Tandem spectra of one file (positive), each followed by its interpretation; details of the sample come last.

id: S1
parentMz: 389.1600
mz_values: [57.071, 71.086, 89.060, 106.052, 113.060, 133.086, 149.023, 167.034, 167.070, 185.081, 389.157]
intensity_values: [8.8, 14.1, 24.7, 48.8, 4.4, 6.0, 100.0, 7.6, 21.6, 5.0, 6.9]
annotation: ["C4H9+", "C5H11+", "C4H9O2+", null, "C6H9O2+", null, "C8H5O3+", "C8H7O4+", "C9H11O3+", "C9H13O4+", "precursor"]
Annotation: Tentative composition C21H25O7+. Retention 10.2 min.

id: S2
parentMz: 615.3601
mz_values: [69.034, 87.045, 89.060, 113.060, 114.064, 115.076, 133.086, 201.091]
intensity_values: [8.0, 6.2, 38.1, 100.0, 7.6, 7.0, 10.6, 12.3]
annotation: ["C4H5O+", "C4H7O2+", "C4H9O2+", "C6H9O2+", null, "C6H11O2+", null, "C13H13O2+"]
Annotation: Tentative composition C28H55O14+. Another ion of the same compound would help confirm this. Retention 10.6 min.

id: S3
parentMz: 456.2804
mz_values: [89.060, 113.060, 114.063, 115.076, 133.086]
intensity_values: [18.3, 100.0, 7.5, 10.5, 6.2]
annotation: ["C4H9O2+", "C6H9O2+", null, "C6H11O2+", null]
Annotation: [M+NH4]+ of C20H38O10; a weak lead is C=C(C)C(=O)OCCOCCOCCOCCOCCOCCOCCOCCO or something close to it. Retention 10.5 min.
Chance of each structure for C20H38O10 [M+NH4]+: C=C(C)C(=O)OCCOCCOCCOCCOCCOCCOCCOCCO: 37% | C#COCCOCCOCCOCCOCCOCCOCCOCCOCCO: 4% | not listed: 59%

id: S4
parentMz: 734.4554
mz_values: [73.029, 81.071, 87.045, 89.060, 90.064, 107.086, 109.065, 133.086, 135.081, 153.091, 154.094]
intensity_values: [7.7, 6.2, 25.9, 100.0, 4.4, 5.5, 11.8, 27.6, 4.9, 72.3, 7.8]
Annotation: Small ions: 109.065 C7H9O+, 107.086 C8H11+, 89.060 C4H9O2+, 87.045 C4H7O2+, 81.071 C6H9+, 73.029 C3H5O2+. Often a marker: 89.060 (polyethylene glycol unit); isomers are possible. Ranked ion formulas (unconfirmed): C33H68NO16+ (89% of fragment height). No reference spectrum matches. Retention 10.0 min.

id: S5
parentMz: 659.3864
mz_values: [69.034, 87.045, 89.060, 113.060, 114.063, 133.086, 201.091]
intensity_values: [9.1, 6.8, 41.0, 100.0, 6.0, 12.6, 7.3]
annotation: ["C4H5O+", "C4H7O2+", "C4H9O2+", "C6H9O2+", null, null, "C13H13O2+"]
Annotation: Tentative composition C30H59O15+. Another ion of the same compound would help confirm this. Retention 10.6 min.

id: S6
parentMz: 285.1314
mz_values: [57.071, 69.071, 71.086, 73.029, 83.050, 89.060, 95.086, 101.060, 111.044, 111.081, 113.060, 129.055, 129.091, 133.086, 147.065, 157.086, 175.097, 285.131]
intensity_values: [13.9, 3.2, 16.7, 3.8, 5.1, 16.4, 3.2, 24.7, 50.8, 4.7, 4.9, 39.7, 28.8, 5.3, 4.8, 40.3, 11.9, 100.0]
annotation: ["C4H9+", "C5H9+", "C5H11+", "C3H5O2+", "C5H7O+", "C4H9O2+ (C6H8N6O2 lost)", null, "C5H9O2+ (C5H8N6O2 lost)", "C6H7O2+ (C4H10N6O2 lost)", null, "C6H9O2+ (C4H8N6O2 lost)", "C6H9O3+ (C4H8N6O lost)", null, null, "C6H11O4+ (C4H6N6 lost)", null, null, "precursor"]
Annotation: Tentative composition C10H17N6O4+. Retention 10.1 min.
Chance of each structure for C10H16N6O4 [M+H]+: bis(2-azidoethyl) hexanedioate, [N-]=[N+]=NCCOC(=O)CCCCC(=O)OCCN=[N+]=[N-]: 38% | not listed: 62%

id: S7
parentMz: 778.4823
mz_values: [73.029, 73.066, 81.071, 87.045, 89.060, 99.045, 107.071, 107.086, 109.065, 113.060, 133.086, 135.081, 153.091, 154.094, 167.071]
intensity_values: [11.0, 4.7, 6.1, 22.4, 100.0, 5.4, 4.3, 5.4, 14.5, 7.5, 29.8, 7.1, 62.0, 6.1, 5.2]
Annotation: Small ions: 109.065 C7H9O+, 107.086 C8H11+, 99.045 C5H7O2+, 89.060 C4H9O2+, 87.045 C4H7O2+, 81.071 C6H9+, 73.029 C3H5O2+. Often a marker: 89.060 (polyethylene glycol unit); isomers are possible. Formula: undetermined. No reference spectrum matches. Retention 10.1 min.

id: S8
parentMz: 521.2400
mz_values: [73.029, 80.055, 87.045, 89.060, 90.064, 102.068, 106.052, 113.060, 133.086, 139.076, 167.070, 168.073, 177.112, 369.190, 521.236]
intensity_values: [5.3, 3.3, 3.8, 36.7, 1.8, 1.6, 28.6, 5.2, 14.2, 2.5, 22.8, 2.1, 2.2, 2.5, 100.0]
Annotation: Small ions: 113.060 C6H9O2+, 89.060 C4H9O2+, 87.045 C4H7O2+, 73.029 C3H5O2+. Often a marker: 89.060 (polyethylene glycol unit); isomers are possible. Formula: undetermined. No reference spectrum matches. Retention 10.4 min.

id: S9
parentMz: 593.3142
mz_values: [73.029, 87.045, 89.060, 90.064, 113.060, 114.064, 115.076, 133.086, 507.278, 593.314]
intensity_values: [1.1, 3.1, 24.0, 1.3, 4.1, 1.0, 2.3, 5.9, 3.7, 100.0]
annotation: ["C3H5O2+", "C4H7O2+", "C4H9O2+", null, "C6H9O2+", null, "C6H11O2+", null, "C22H44NaO11+ (C4H6O2 lost)", "precursor"]
Annotation: Tentatively C=C(C)C(=O)OCCOCCOCCOCCOCCOCCOCCOCCOCCOCCOCCO (C26H50O13, [M+Na]+). Another ion of the same compound would help confirm this. Retention 10.5 min.

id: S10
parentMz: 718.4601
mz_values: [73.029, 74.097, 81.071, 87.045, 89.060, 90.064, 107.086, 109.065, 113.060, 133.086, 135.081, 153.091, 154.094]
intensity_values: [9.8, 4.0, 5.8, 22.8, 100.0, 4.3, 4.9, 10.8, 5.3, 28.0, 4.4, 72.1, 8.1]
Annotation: Small ions: 113.060 C6H9O2+, 109.065 C7H9O+, 89.060 C4H9O2+, 87.045 C4H7O2+, 81.071 C6H9+, 73.029 C3H5O2+. Often a marker: 89.060 (polyethylene glycol unit); isomers are possible. Ranked ion formulas (unconfirmed): C33H68NO15+ (90% of fragment height). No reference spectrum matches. Retention 10.0 min.

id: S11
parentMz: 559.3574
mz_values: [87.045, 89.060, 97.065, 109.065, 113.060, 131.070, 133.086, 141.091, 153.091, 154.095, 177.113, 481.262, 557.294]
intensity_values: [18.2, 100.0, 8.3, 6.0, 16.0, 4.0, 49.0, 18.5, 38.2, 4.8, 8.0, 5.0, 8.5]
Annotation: Small ions: 113.060 C6H9O2+, 109.065 C7H9O+, 97.065 C6H9O+, 89.060 C4H9O2+, 87.045 C4H7O2+. Often a marker: 89.060 (polyethylene glycol unit); isomers are possible. Formula: undetermined. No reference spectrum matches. Retention 10.0 min.

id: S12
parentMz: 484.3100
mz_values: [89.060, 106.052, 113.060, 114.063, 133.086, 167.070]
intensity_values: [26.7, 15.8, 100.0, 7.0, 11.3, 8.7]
annotation: ["C4H9O2+", null, "C6H9O2+", null, null, "C9H11O3+"]
Annotation: [M+NH4]+ of C22H42O10; a weak lead is C=C(C)C(=O)OCCOCCOCCOCCOCCOCCOCCOCCOCC or something close to it. Retention 10.3 min.
Chance of each structure for C22H42O10 [M+NH4]+: C=C(C)C(=O)OCCOCCOCCOCCOCCOCCOCCOCCOCC: 44% | CCOC(=O)CCOCCOCCOCCOCCOCCOCCC(=O)OC(C)(C)C: 6% | not listed: 50%

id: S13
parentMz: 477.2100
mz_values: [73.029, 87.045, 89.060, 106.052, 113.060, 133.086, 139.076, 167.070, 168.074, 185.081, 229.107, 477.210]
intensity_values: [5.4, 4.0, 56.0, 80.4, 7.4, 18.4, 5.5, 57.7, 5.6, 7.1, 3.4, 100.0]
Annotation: Small ions: 113.060 C6H9O2+, 89.060 C4H9O2+, 73.029 C3H5O2+. Often a marker: 89.060 (polyethylene glycol unit); isomers are possible. Ranked ion formulas (unconfirmed): C20H33N2O11+ (92% of fragment height). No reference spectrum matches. Retention 10.4 min.

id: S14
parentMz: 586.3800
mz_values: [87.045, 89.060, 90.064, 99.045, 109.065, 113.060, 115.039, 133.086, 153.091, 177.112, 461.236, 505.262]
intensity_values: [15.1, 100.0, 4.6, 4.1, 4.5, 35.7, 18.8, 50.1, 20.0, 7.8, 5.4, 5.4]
annotation: ["C4H7O2+", "C4H9O2+", null, "C5H7O2+", "C7H9O+", "C6H9O2+", "C5H7O3+", null, "C9H13O2+", "C8H17O4+", null, null]
Annotation: Tentative composition C27H56NO12+. This spectrum alone may not be enough to confirm it. Retention 10.1 min.

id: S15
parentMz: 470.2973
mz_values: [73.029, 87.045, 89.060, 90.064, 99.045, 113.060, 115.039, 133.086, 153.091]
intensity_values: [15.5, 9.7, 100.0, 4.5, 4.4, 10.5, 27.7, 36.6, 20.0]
annotation: ["C3H5O2+", "C4H7O2+", "C4H9O2+", null, "C5H7O2+", "C6H9O2+", "C5H7O3+", null, "C9H13O2+"]
Annotation: Tentative composition C21H44NO10+. Retention 10.0 min.
Chance of each structure for C21H40O10 [M+NH4]+: C#CCOCCOCCOCCOCCOCCOCCOCCOCCOCCO: 29% | not listed: 71%

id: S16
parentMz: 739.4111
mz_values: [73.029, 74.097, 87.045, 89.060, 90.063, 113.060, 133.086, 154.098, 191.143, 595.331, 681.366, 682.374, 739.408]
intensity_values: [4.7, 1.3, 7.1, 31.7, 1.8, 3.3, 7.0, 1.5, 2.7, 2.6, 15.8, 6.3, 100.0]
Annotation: Small ions: 89.060 C4H9O2+, 87.045 C4H7O2+, 73.029 C3H5O2+. Often a marker: 89.060 (polyethylene glycol unit); isomers are possible. Formula: undetermined. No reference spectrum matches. Retention 10.1 min.

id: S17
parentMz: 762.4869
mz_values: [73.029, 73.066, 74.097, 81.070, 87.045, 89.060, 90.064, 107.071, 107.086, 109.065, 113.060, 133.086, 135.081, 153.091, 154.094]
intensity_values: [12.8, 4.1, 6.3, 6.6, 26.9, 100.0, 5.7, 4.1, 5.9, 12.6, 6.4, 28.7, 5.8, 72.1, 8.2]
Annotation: Small ions: 109.065 C7H9O+, 107.086 C8H11+, 89.060 C4H9O2+, 87.045 C4H7O2+, 81.070 C6H9+, 74.097 C4H12N+, 73.029 C3H5O2+. Often a marker: 89.060 (polyethylene glycol unit); isomers are possible. Formula: undetermined. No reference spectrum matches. Retention 10.1 min.

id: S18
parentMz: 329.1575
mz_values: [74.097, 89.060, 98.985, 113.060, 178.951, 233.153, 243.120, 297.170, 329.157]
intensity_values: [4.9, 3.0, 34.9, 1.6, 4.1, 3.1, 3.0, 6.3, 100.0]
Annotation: Small ions: 89.060 C4H9O2+, 74.097 C4H12N+. Formula: undetermined. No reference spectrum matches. Retention 10.2 min.

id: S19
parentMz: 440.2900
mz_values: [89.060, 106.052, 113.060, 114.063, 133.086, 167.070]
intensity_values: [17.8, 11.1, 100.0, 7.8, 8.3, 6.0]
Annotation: Small ions: 113.060 C6H9O2+, 89.060 C4H9O2+. Often a marker: 89.060 (polyethylene glycol unit); isomers are possible. Formula: undetermined. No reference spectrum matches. Retention 10.2 min.

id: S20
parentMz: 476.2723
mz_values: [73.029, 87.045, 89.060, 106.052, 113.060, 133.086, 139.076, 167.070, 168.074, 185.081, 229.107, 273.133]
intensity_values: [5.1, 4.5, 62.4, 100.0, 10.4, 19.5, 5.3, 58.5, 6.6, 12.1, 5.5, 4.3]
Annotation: Small ions: 113.060 C6H9O2+, 89.060 C4H9O2+, 73.029 C3H5O2+. Often a marker: 89.060 (polyethylene glycol unit); isomers are possible. Formula: undetermined. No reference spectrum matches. Retention 10.3 min.

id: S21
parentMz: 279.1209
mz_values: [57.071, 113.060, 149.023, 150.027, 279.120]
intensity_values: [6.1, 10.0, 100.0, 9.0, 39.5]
annotation: ["C4H9+", "C6H9O2+ (C7H11NaO3 lost)", "C8H5O3+ (C5H15NaO2 lost)", null, "precursor"]
Annotation: Likely formula C13H20O5 ([M+Na]+, ion C13H20NaO5+). Another ion of the same compound would help confirm this. Retention 10.1 min.

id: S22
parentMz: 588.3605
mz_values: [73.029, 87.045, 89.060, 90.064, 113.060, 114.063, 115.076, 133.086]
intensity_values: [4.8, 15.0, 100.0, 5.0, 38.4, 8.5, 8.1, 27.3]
annotation: ["C3H5O2+", "C4H7O2+", "C4H9O2+", null, "C6H9O2+", null, "C6H11O2+", null]
Annotation: Tentatively C=C(C)C(=O)OCCOCCOCCOCCOCCOCCOCCOCCOCCOCCOCCO (C26H50O13, [M+NH4]+). Retention 10.6 min.
Chance of each structure for C26H50O13 [M+NH4]+: C=C(C)C(=O)OCCOCCOCCOCCOCCOCCOCCOCCOCCOCCOCCO: 66% | not listed: 34%

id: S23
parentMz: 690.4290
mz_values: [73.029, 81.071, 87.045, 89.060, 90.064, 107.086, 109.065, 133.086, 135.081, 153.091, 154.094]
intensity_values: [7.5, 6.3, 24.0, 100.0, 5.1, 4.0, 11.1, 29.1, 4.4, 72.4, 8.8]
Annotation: Small ions: 109.065 C7H9O+, 89.060 C4H9O2+, 87.045 C4H7O2+, 81.071 C6H9+, 73.029 C3H5O2+. Often a marker: 89.060 (polyethylene glycol unit); isomers are possible. Ranked ion formulas (unconfirmed): C31H64NO15+ (89% of fragment height). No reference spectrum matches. Retention 10.0 min.

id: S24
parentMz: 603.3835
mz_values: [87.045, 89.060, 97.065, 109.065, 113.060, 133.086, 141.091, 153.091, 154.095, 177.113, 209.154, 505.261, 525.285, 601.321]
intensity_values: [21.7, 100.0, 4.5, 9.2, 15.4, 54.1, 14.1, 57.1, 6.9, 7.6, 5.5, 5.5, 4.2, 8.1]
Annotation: Small ions: 113.060 C6H9O2+, 109.065 C7H9O+, 89.060 C4H9O2+, 87.045 C4H7O2+. Often a marker: 89.060 (polyethylene glycol unit); isomers are possible. Formula: undetermined. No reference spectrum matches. Retention 10.1 min.

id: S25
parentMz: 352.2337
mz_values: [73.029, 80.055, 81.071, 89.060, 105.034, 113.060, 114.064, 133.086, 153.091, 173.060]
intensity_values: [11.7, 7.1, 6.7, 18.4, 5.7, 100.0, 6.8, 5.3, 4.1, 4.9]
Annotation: Ranked ion formulas (unconfirmed): C16H34NO7+ (89% of fragment height). If right, neutral C16H30O7, [M+NH4]+. Assuming C16H34NO7+: assigned ions: 173.060 C11H9O2+, 153.091 C9H13O2+, 113.060 C6H9O2+, 105.034 C7H5O+, 89.060 C4H9O2+, 81.071 C6H9+, 73.029 C3H5O2+. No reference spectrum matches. Retention 10.0 min.

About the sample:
Sample origin: Theonella swinhoei
Instrument: Q Exactive
Study design: Extracts of whole Theonella swinhoei (yellow chemotype) sponge were compared with two Entotheonella-enriched cell fractions obtained by differential centrifugation. The aim is to link the sponge's polyketides and modified peptides to the Entotheonella symbiont.
Strain: yellow chemotype
Title: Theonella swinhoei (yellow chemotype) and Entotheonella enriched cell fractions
